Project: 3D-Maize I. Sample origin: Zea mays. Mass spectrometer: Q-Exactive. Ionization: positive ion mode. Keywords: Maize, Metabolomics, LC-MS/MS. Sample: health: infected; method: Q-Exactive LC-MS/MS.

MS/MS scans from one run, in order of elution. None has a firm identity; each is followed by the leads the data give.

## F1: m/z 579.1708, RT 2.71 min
397.0914 100.0 "C21H17O8+"
329.0652 92.2 "C17H13O7+"
379.0810 60.4
433.1126 53.6 "C21H21O10+"
353.0651 52.6 "C19H13O7+"
299.0547 36.4 "C16H11O6+"
398.0951 28.9
85.0289 25.4 "C4H5O2+"
415.1017 22.5 "C21H19O9+"
330.0685 21.2
Assignment: Tentatively CC1OC(OC2C(c3c(O)cc4oc(-c5ccc(O)c(O)c5)cc(=O)c4c3O)OC(C)C(O)C2O)C(O)C(O)C1O or a related isomer (C27H30O14, [M+H]+). Estimated probability 0.51.
Ranked candidates for C27H30O14 [M+H]+: CC1OC(OC2C(c3c(O)cc4oc(-c5ccc(O)c(O)c5)cc(=O)c4c3O)OC(C)C(O)C2O)C(O)C(O)C1O, p=0.14; other, p=0.86

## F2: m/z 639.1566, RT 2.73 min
303.0497 100.0 "C15H11O7+"
304.0532 19.4
331.0810 11.5 "C17H15O7+"
85.0290 10.0 "C4H5O2+"
287.0551 8.5 "C15H11O6+"
431.0966 8.2 "C21H19O10+"
413.0853 7.4 "C21H17O9+"
299.0549 6.6 "C16H11O6+"
395.0753 6.0 "C21H15O8+"
449.1081 4.8 "C21H21O11+"
Assignment: Likely formula C28H30O17 ([M+H]+, ion C28H31O17+). This scan alone may not settle the call. Estimated probability 0.86.

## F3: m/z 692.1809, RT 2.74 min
202.0710 100.0 "C8H12NO5+"
329.0652 51.6 "C17H13O7+"
413.0867 49.1 "C21H17O9+"
299.0547 45.5 "C16H11O6+"
484.0869 36.1 "C23H18NO11+"
430.0764 26.2 "C20H16NO10+"
395.0760 25.8 "C21H15O8+"
315.0500 25.5 "C16H11O7+"
327.0497 23.6 "C17H11O7+"
184.0633 18.9
Assignment: Ion formula probably C31H34NO17+. Estimated probability 0.81.

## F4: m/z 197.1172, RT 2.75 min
155.1067 100.0 "C9H15O2+"
197.1173 71.8 "C11H17O3+ (precursor)"
179.1066 38.5 "C11H15O2+"
109.1015 30.5 "C8H13+"
107.0859 23.0 "C8H11+"
135.1186 19.4
140.0707 18.4
125.0961 15.7 "C8H13O+"
133.1014 11.4 "C10H13+"
150.0551 10.9
Assignment: Tentatively Loliolide, CC1(C)CC(O)CC2(C)OC(=O)C=C12 (C11H16O3, [M+H]+). Estimated probability 0.52.
Ranked candidates for C11H16O3 [M+H]+: Loliolide, CC1(C)CC(O)CC2(C)OC(=O)C=C12, p=0.52; 2-acetyl-4,4,6-trimethylcyclohexane-1,3-dione, CC(=O)C1C(=O)C(C)CC(C)(C)C1=O, p=0.03; other, p=0.45

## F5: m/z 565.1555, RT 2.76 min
391.0818 100.0
409.0900 96.4
379.0803 83.9
511.1240 75.7 "C26H23O11+"
325.0707 72.7 "C18H13O6+"
529.1360 70.2 "C26H25O12+"
481.1148 64.7 "C25H21O10+"
493.1121 64.6 "C26H21O10+"
337.0711 55.5 "C19H13O6+"
307.0606 49.7 "C18H11O5+"
Assignment: Ion formula C26H29O14+; adduct and structure open. Estimated probability 1.00.

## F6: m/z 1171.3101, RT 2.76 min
431.0971 100.0 "C21H19O10+"
413.0865 84.1 "C21H17O9+"
395.0758 58.1 "C21H15O8+"
299.0547 54.5 "C16H11O6+"
449.1075 48.8 "C21H21O11+"
367.0810 24.7 "C20H15O7+"
432.1003 22.7
414.0901 17.7
329.0651 13.8 "C17H13O7+"
85.0289 12.7 "C4H5O2+"
Assignment: Ion formula probably C54H59O29+. This ion alone may not settle the call. Estimated probability 0.86.

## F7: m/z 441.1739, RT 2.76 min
441.1715 100.0 "C19H30NaO10+ (precursor)"
397.1826 47.3 "C18H30NaO8+"
289.0526 27.1 "C9H14NaO9+"
423.1609 13.5
398.1858 11.7
355.1793 9.5
123.1172 6.9 "C9H15+"
287.0417 5.9
379.1788 5.6
193.1230 5.4 "C12H17O2+"
Assignment: Likely formula C19H30O10 ([M+Na]+, ion C19H30NaO10+). This scan alone may not settle the call. Estimated probability 0.89.
Ranked candidates for C19H30O10 [M+Na]+: CC(C)C1=CC(OC2OC(COC(=O)CC(=O)O)C(O)C(O)C2O)C(C)(O)CC1, p=0.09; C=CC(C)(O)CCC=C(C)COC1OC(COC(=O)CC(=O)O)C(O)C(O)C1O (in silico), p=0.07; other, p=0.84

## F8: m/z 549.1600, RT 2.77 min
409.0917 100.0
391.0806 83.9
495.1282 83.5 "C26H23O10+"
325.0705 81.2 "C18H13O6+"
379.0809 69.9
337.0703 68.4 "C19H13O6+"
349.0703 61.6
427.1019 60.1 "C22H19O9+"
393.0966 45.0
513.1389 43.3 "C26H25O11+"
Assignment: Likely formula C26H28O13 ([M+H]+, ion C26H29O13+). Estimated probability 0.96.

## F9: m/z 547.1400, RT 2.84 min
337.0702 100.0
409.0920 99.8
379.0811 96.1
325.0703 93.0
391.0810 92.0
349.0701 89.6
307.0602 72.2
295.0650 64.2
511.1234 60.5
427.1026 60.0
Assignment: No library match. Ranked ion formulas (unconfirmed): C24H28NaO13+, score 0.12.

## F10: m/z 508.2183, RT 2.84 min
237.0755 100.0 "C12H13O5+"
209.0806 30.9 "C11H13O4+"
191.0701 25.4 "C11H11O3+"
149.0598 24.2 "C9H9O2+"
177.0545 23.9 "C10H9O3+"
238.0789 16.6
148.0518 11.7 "C9H8O2+•"
121.0649 9.6 "C8H9O+"
181.0857 9.3 "C10H13O3+"
210.0896 6.8
Assignment: Likely formula C25H30O10 ([M+NH4]+, ion C25H34NO10+). Estimated probability 0.81.

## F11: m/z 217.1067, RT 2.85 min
155.0702 100.0 "C8H11O3+"
158.0812 77.7
173.0809 69.4 "C8H13O4+"
217.1065 64.5 "C10H17O5+ (precursor)"
87.0446 48.4 "C4H7O2+"
111.0443 46.7 "C6H7O2+"
101.0601 23.7 "C5H9O2+"
129.0547 17.3 "C6H9O3+"
86.0607 15.5
172.0974 12.1
Assignment: Tentatively Lactone G (AA-DEG), O=C1CCCCC(=O)OCCOCCO1 (C10H16O5, [M+H]+). This scan alone may not settle the call. Estimated probability 0.58.
Ranked candidates for C10H16O5 [M+H]+: Lactone G (AA-DEG), O=C1CCCCC(=O)OCCOCCO1, p=0.58; other, p=0.42

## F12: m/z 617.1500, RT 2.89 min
617.1475 100.0 "C27H30NaO15+ (precursor)"
453.0788 52.1 "C21H18NaO10+"
599.1382 19.2 "C27H28NaO14+"
435.0681 16.3 "C21H16NaO9+"
381.0580 16.1 "C18H14NaO8+"
454.0828 14.1
349.0315 11.7 "C17H10NaO7+"
471.0900 10.0 "C21H20NaO11+"
321.0365 9.6 "C16H10NaO6+"
351.0468 8.2 "C17H12NaO7+"
Assignment: Likely 2''-O-rhamnosylisoorietin, CC1OC(OC2C(c3c(O)cc4oc(-c5ccc(O)c(O)c5)cc(=O)c4c3O)OC(CO)C(O)C2O)C(O)C(O)C1O or a close isomer (C27H30O15, [M+Na]+). Estimated probability 0.85.
Ranked candidates for C27H30O15 [M+Na]+: 2''-O-rhamnosylisoorietin, CC1OC(OC2C(c3c(O)cc4oc(-c5ccc(O)c(O)c5)cc(=O)c4c3O)OC(CO)C(O)C2O)C(O)C(O)C1O, p=0.33; Orientin 2''-O-rhamnoside, CC1OC(OC2C(c3c(O)cc(O)c4c(=O)cc(-c5ccc(O)c(O)c5)oc34)OC(CO)C(O)C2O)C(O)C(O)C1O, p=0.04; other, p=0.63

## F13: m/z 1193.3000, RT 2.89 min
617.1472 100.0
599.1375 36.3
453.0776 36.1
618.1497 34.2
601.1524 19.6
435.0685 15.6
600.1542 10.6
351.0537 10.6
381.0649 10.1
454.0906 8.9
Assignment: Ion formula probably C54H58NaO29+. This ion alone may not settle the call. Much of the strong signal is not assigned to this ion.

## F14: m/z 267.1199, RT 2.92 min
267.1200 100.0 "C12H20NaO5+ (precursor)"
209.0784 21.4 "C9H14NaO4+"
186.1151 5.3
202.1070 5.3
123.1170 5.1 "C9H15+"
249.1094 4.4 "C12H18NaO4+"
172.0970 3.5
193.0866 3.4 "C11H13O3+"
81.0704 3.4 "C6H9+"
101.0600 3.0 "C5H9O2+"
Assignment: Ion formula probably C12H20NaO5+. This scan alone may not settle the call. Estimated probability 0.77.

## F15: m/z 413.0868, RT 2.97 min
299.0548 100.0 "C16H11O6+"
395.0757 76.7 "C21H15O8+"
283.0598 33.6 "C16H11O5+"
413.0862 31.5 "C21H17O9+ (precursor)"
339.0547 29.7
353.0663 29.3 "C19H13O7+"
367.0807 26.0 "C20H15O7+"
313.0763 25.6
397.0914 22.7
396.0790 22.6
Assignment: Ion formula probably C21H17O9+. Estimated probability 0.83.

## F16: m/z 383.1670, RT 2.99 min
383.1671 100.0 "C17H28NaO8+ (precursor)"
201.0370 65.5 "C6H10NaO6+"
337.1622 27.8 "C16H26NaO6+"
203.0529 17.5 "C6H12NaO6+"
202.1106 10.1
123.1174 9.7 "C9H15+"
202.0431 7.6
338.1714 6.2
81.0710 2.9 "C6H9+"
145.0509 2.9
Assignment: Likely formula C17H28O8 ([M+Na]+, ion C17H28NaO8+). Estimated probability 0.81.

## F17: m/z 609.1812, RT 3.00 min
395.0758 100.0
315.0493 70.9 "C16H11O7+"
299.0546 64.7 "C16H11O6+"
413.0862 53.8 "C21H17O9+"
367.0807 52.4 "C20H15O7+"
339.0862 36.9 "C19H15O6+"
431.0967 31.0 "C21H19O10+"
396.0790 28.7
427.1018 25.7 "C22H19O9+"
329.0650 20.1 "C17H13O7+"
Assignment: Ion formula C28H33O15+; adduct and structure open. Class: Flavonoids. Estimated probability 0.99.

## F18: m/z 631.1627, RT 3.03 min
631.1629 100.0 "C28H32NaO15+ (precursor)"
453.0789 61.0 "C21H18NaO10+"
599.1367 32.1 "C27H28NaO14+"
435.0685 23.0 "C21H16NaO9+"
454.0828 18.2
349.0316 16.3 "C17H10NaO7+"
321.0366 15.4 "C16H10NaO6+"
333.0367 15.2 "C17H10NaO6+"
381.0580 15.1 "C18H14NaO8+"
600.1402 11.7
Assignment: Tentatively COc1cc2oc(-c3ccc(O)c(O)c3)cc(=O)c2c(O)c1C1OC(CO)C(O)C(O)C1OC1OC(C)C(O)C(O)C1O or a related isomer (C28H32O15, [M+Na]+). Estimated probability 0.50.

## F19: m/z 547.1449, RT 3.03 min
391.0808 100.0
481.1125 82.0 "C25H21O10+"
379.0807 67.1 "C21H15O7+"
511.1231 64.0 "C26H23O11+"
409.0917 63.2 "C22H17O8+"
493.1125 57.8 "C26H21O10+"
349.0703 56.8 "C20H13O6+"
295.0597 54.1 "C17H11O5+"
307.0600 49.2 "C18H11O5+"
325.0702 48.1 "C18H13O6+"
Assignment: Ion formula C26H27O13+; adduct and structure open. Class: Flavonoids. Estimated probability 1.00.

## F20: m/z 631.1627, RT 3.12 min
631.1630 100.0 "C28H32NaO15+ (precursor)"
453.0790 35.2 "C21H18NaO10+"
467.0935 26.6 "C22H20NaO10+"
599.1383 19.9 "C27H28NaO14+"
435.0683 18.6 "C21H16NaO9+"
454.0913 11.9
395.0822 11.8 "C14H19O13+"
321.0362 11.8 "C16H10NaO6+"
381.0583 11.1 "C18H14NaO8+"
349.0310 10.7 "C17H10NaO7+"
Assignment: Ion formula C28H32NaO15+; adduct and structure open. This scan alone may not settle the call. Estimated probability 0.93.

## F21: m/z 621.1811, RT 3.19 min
397.0914 100.0 "C21H17O8+"
353.0652 94.1 "C19H13O7+"
433.1126 75.9 "C21H21O10+"
329.0652 72.9 "C17H13O7+"
379.0810 53.9 "C21H15O7+"
299.0546 49.2 "C16H11O6+"
129.0547 43.5 "C6H9O3+"
398.0947 25.1
354.0684 23.1
415.1015 22.7 "C21H19O9+"
Assignment: Tentatively CC(=O)OC1C(OC2C(c3c(O)cc4oc(-c5ccc(O)cc5)cc(=O)c4c3O)OC(CO)C(O)C2O)OC(C)C(O)C1O or a related isomer (C29H32O15, [M+H]+). Estimated probability 0.51.

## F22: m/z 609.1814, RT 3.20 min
395.0758 100.0
413.0863 92.1 "C21H17O9+"
299.0547 80.5 "C16H11O6+"
431.0969 77.1 "C21H19O10+"
339.0857 50.1 "C19H15O6+"
367.0808 38.6 "C20H15O7+"
85.0289 28.1 "C4H5O2+"
396.0791 28.0
329.0651 27.4 "C17H13O7+"
414.0897 25.9
Assignment: Likely formula C28H32O15 ([M+H]+, ion C28H33O15+). Estimated probability 0.99.

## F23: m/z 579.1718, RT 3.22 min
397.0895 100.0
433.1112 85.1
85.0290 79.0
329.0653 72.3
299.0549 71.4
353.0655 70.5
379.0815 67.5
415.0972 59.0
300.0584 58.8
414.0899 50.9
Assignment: Likely formula C27H30O14 ([M+H]+, ion C27H31O14+).

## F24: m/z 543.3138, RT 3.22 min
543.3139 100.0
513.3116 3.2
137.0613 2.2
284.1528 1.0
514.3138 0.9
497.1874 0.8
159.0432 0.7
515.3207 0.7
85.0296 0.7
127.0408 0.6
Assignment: Ion formula C26H48NaO10+; adduct and structure open. This scan alone may not settle the call.

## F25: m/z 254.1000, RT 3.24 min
172.0968 100.0 "C8H14NO3+"
87.0446 53.9 "C4H7O2+"
99.0445 23.3 "C5H7O2+"
254.0995 13.7 "C10H17NNaO5+ (precursor)"
173.1003 11.0
186.1153 10.0
123.1171 7.9 "C9H15+"
81.0706 6.7 "C6H9+"
101.0602 5.7 "C5H9O2+"
194.0816 4.8 "C10H12NO3+"
Assignment: Tentatively 2-[acetyl(2-acetyloxyethyl)amino]ethyl acetate, CC(=O)OCCN(CCOC(C)=O)C(C)=O (C10H17NO5, [M+Na]+). Estimated probability 0.63.
Ranked candidates for C10H17NO5 [M+Na]+: 2-[acetyl(2-acetyloxyethyl)amino]ethyl acetate, CC(=O)OCCN(CCOC(C)=O)C(C)=O, p=0.63; other, p=0.37

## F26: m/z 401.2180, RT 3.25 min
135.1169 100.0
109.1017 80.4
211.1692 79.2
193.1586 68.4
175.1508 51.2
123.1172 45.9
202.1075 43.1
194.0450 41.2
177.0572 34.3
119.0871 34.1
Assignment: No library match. Ranked ion formulas (unconfirmed): C21H29N4O4+, score 0.19. By mass alone: 135.1169 C10H15+, 123.1172 C9H15+, 109.1017 C8H13+.

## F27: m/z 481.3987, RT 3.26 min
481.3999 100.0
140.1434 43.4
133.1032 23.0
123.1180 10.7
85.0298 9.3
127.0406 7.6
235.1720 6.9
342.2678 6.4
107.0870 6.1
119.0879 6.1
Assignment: Ion formula probably C28H53N2O4+. This scan alone may not settle the call.

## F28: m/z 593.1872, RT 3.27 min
379.0810 100.0
299.0547 85.1 "C16H11O6+"
283.0598 63.4 "C16H11O5+"
397.0915 58.8 "C21H17O8+"
351.0861 53.0 "C20H15O6+"
411.1071 37.7 "C22H19O8+"
415.1019 35.8 "C21H19O9+"
323.0912 33.5 "C19H15O5+"
380.0843 28.5
413.0858 27.5 "C21H17O9+"
Assignment: Likely formula C28H32O14 ([M+H]+, ion C28H33O14+). Estimated probability 0.97.

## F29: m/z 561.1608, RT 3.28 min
283.0601 100.0 "C16H11O5+"
379.0807 96.3 "C21H15O7+"
397.0910 79.4 "C21H17O8+"
337.0702 75.8 "C19H13O6+"
85.0290 68.4 "C4H5O2+"
405.0965 61.7
525.1392 59.9 "C27H25O11+"
481.1126 59.6 "C25H21O10+"
307.0596 57.0 "C18H11O5+"
415.1024 56.3 "C21H19O9+"
Assignment: Likely cassiaoccidentalin A, CC1OC(c2c(O)cc3oc(-c4ccc(O)cc4)cc(=O)c3c2O)C(OC2OC(C)C(O)C(O)C2O)C(=O)C1O or a close isomer (C27H28O13, [M+H]+). Class: Flavonoids. Estimated probability 0.73.

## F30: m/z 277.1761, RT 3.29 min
172.0968 100.0 "C8H14NO3+"
87.0446 62.0 "C4H7O2+"
173.1006 11.9
158.0813 8.7 "C7H12NO3+"
233.1181 4.8
88.0489 4.4
123.1187 4.1
149.0252 4.1
202.1105 4.1
81.0712 3.5
Assignment: Ion formula probably C12H25N2O5+. Estimated probability 0.90.

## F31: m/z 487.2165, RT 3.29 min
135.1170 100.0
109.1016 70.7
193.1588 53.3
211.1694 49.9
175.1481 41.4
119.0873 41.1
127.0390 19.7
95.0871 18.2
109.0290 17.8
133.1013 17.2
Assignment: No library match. No formula scored well. By mass alone: 135.1170 C10H15+, 133.1013 C10H13+, 109.1016 C8H13+, 109.0290 C6H5O2+.

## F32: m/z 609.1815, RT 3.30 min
395.0760 100.0
413.0865 69.8 "C21H17O9+"
299.0549 67.8 "C16H11O6+"
431.0973 54.3 "C21H19O10+"
367.0809 43.8 "C20H15O7+"
315.0499 42.6 "C16H11O7+"
339.0858 40.5 "C19H15O6+"
303.0497 34.5 "C15H11O7+"
85.0290 34.2 "C4H5O2+"
396.0799 26.7
Assignment: Ion formula C28H33O15+; adduct and structure open. Class: Flavonoids. Estimated probability 0.99.

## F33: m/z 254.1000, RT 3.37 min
172.0968 100.0 "C8H14NO3+"
87.0446 59.2 "C4H7O2+"
254.0994 17.1 "C10H17NNaO5+ (precursor)"
173.1003 13.2
186.1127 11.7 "C9H16NO3+"
101.0601 8.2 "C5H9O2+"
81.0712 4.4
194.0821 3.9
88.0486 3.3
Assignment: Tentatively 2-[acetyl(2-acetyloxyethyl)amino]ethyl acetate, CC(=O)OCCN(CCOC(C)=O)C(C)=O (C10H17NO5, [M+Na]+). Class: Carboxylic acids and derivatives. Estimated probability 0.64.
Ranked candidates for C10H17NO5 [M+Na]+: 2-[acetyl(2-acetyloxyethyl)amino]ethyl acetate, CC(=O)OCCN(CCOC(C)=O)C(C)=O, p=0.64; other, p=0.36

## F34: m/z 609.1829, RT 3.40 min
395.0762 100.0
299.0548 63.4 "C16H11O6+"
413.0863 61.3 "C21H17O9+"
315.0494 53.3 "C16H11O7+"
367.0809 46.4 "C20H15O7+"
431.0969 41.4 "C21H19O10+"
339.0857 40.1 "C19H15O6+"
303.0497 38.0 "C15H11O7+"
85.0298 28.5
396.0799 26.7
Assignment: Ion formula C28H33O15+; adduct and structure open. Class: Flavonoids. Estimated probability 0.99.
